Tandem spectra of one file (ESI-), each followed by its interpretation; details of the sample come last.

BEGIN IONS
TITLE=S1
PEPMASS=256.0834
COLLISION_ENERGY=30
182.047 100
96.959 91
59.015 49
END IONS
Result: Fragments with one fitting formula: 59.015 C2H3O2-. Ranked ion formulas (unconfirmed): C8H18NO6S- (88% of fragment height). Observed at 1.8 min.

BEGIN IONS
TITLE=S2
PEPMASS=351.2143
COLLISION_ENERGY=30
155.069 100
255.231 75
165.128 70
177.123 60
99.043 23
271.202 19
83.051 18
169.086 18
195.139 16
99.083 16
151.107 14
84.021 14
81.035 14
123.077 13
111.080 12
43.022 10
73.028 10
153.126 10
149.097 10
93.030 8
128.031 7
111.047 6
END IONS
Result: Best ion formula, uncertain: C20H31O5-. Observed at 1.8 min.
Assigned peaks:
  195.139 = C12H19O2- (C8H12O3 lost)
  169.086 = C9H13O3- (C11H18O2 lost)
  165.128 = C11H17O- (C9H14O4 lost)
  155.069 = C8H11O3- (C12H20O2 lost)
  153.126 = C10H17O- (C10H14O4 lost)
  149.097 = C10H13O-
  111.080 = C7H11O-
  99.083 = C6H11O-
  83.051 = C5H7O-
  81.035 = C5H5O-
  73.028 = C3H5O2-
Ranked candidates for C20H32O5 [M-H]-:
  CCCCCC1C(O)CC(=O)C1C=CC(O)CC=CCCCC(=O)O 0.20
  none of these 0.80

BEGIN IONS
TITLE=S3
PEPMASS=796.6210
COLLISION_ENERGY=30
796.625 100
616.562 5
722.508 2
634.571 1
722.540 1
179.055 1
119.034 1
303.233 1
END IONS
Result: Probably HexCer 40:2;O3, C46H87NO9, as [M-H]-. This scan alone may not settle the call. Observed at 1.8 min.
Assigned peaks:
  796.625 = C46H86NO9- precursor
  634.571 = C40H76NO4- (C6H10O5 lost)
  616.562 = C40H74NO3- (C6H12O6 lost)
  303.233 = C20H31O2-
  179.055 = C6H11O6-
  119.034 = C4H7O4-

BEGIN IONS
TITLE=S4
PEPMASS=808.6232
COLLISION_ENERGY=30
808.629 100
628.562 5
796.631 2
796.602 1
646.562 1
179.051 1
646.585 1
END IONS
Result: C47H86NO9-; most likely C47H87NO9 as [M-H]-. No structure assigned. Class: Sphingolipids. This scan alone may not settle the call. Observed at 1.8 min.
Assigned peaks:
  808.629 = C47H86NO9- precursor
  646.585 = C45H76NO- (C2H10O8 lost)
  628.562 = C41H74NO3- (C6H12O6 lost)
  179.051 = C13H7O-

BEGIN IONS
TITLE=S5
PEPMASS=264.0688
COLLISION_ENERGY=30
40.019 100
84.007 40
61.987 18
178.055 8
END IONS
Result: Ranked ion formulas (unconfirmed): C13H14NO3S- (100% of fragment height). Under C13H14NO3S-: main product ions: 84.007 C3H2NO2-, 40.019 C2H2N-. Observed at 1.8 min.

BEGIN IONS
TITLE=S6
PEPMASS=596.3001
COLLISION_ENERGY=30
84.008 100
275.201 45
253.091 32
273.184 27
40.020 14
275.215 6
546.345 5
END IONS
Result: Fragments with one fitting formula: 84.008 C3H2NO2-, 40.020 C2H2N-. Observed at 1.8 min.

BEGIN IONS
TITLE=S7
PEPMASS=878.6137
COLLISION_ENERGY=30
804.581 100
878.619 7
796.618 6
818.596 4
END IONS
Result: Best ion formula, uncertain: C48H90NNaO9P-. This ion alone may not settle the call. Observed at 1.8 min.
Assigned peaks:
  878.619 = C48H90NNaO9P- precursor
  818.596 = C46H86NNaO7P- (C2H4O2 lost)

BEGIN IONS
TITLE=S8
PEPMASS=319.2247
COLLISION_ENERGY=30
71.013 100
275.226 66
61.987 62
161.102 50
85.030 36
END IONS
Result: Composition C20H31O3-; not identified further. This scan alone may not settle the call. Observed at 1.8 min.

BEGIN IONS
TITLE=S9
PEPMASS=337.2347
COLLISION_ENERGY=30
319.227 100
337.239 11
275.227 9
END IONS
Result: Best ion formula, uncertain: C20H33O4-. This ion alone may not settle the call. Observed at 1.8 min.
Assigned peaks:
  337.239 = C20H33O4- precursor
  319.227 = C20H31O3- (H2O lost)

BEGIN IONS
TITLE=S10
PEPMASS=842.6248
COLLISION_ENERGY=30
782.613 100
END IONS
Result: Best ion formula, uncertain: C47H88NO11-. Observed at 1.8 min.
Assigned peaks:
  782.613 = C45H84NO9- (C2H4O2 lost)

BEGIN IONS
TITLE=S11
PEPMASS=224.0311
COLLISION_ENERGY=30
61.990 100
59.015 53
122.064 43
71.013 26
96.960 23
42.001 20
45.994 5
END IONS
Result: Best ion formula, uncertain: C7H11ClNO5-. This scan alone may not settle the call. Observed at 1.8 min.
Assigned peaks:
  71.013 = C3H3O2- (C4H8ClNO3 lost)
  59.015 = C2H3O2- (C5H8ClNO3 lost)

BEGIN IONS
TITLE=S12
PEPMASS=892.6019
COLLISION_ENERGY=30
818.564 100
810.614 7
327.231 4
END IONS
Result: Best ion formula, uncertain: C50H87NO10P-. This scan alone may not settle the call. Observed at 1.8 min.
Assigned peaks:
  818.564 = C47H81NO8P- (C3H6O2 lost)

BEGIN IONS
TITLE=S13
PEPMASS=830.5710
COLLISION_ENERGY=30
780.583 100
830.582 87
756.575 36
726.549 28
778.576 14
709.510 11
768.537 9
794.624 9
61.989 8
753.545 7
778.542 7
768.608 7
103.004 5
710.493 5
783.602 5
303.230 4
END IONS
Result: Neutral losses: C2H2O3 to 756.575. Fragments with one fitting formula: 103.004 C3H3O4-. Observed at 1.8 min.

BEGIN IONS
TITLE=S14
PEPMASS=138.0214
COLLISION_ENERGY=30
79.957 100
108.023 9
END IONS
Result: [M-H]- of C3H9NO3S; best candidate, uncertain: Homotaurine, NCCCS(=O)(=O)O. Observed at 1.8 min.
Ranked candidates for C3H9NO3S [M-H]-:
  Homotaurine, NCCCS(=O)(=O)O 0.52
  N-Methyltaurine, CNCCS(=O)(=O)O 0.09
  none of these 0.39

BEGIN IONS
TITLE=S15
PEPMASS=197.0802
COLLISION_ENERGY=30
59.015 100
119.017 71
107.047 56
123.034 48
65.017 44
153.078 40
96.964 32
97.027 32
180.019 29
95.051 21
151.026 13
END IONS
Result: Best ion formula, uncertain: C10H13O4-. Much of the strong signal is not assigned to this ion. The spectrum may be mixed. Observed at 1.8 min.

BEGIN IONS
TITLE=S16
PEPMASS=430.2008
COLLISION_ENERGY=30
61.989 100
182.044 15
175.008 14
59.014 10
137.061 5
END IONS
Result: Fragments with one fitting formula: 59.014 C2H3O2-. Ranked ion formulas (unconfirmed): C20H32NO9- (100% of fragment height). Observed at 1.8 min.

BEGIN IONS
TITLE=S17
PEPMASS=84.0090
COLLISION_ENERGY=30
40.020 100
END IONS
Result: Composition C3H2NO2-; not identified further. Possibly formed in the source. Observed at 1.9 min.
Assigned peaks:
  40.020 = C2H2N- (CO2 lost)

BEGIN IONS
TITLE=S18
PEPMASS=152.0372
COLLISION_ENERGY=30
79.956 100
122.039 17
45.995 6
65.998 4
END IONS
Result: Best ion formula, uncertain: C4H10NO3S-. Observed at 1.9 min.
Assigned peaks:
  65.998 = C3NO- (CH10O2S lost)

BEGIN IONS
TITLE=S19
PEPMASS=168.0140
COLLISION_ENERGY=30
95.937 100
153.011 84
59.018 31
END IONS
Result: Best ion formula, uncertain: C4H8NO4S-. What was isolated is the M+2 isotope of that ion. Observed at 1.9 min.

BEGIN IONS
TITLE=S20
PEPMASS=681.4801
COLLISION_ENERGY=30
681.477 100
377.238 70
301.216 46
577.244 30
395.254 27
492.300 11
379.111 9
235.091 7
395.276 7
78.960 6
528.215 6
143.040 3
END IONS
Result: Best ion formula, uncertain: C39H70O7P-. Observed at 1.9 min.

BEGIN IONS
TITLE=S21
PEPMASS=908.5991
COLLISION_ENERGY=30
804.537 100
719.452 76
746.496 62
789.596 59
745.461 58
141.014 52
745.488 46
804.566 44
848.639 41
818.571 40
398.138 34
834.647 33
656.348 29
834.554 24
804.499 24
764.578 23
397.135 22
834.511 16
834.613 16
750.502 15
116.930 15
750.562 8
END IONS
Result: Probably HexCer 40:3;O3, C46H85NO9, as [M+CF3COO]-. This ion alone may not settle the call. Observed at 1.9 min.

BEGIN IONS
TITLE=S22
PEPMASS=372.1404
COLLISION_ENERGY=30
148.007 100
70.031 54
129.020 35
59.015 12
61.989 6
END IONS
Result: Best ion formula, uncertain: C20H22NO6-. This scan alone may not settle the call. Observed at 1.9 min.
Assigned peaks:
  129.020 = C5H5O4-
  70.031 = C3H4NO-
  59.015 = C2H3O2-

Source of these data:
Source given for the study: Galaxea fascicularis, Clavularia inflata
Mass spectrometer: ABI Sciex 6600 TripleTOF
Run details: material: whole coral holobiont; method: HILIC, negative mode; time: 72 h; treatment: control (27 °C); chromatography: HILIC; ACQUITY UPLC BEH Amide (100 x 2.1mm,1.7um)
Data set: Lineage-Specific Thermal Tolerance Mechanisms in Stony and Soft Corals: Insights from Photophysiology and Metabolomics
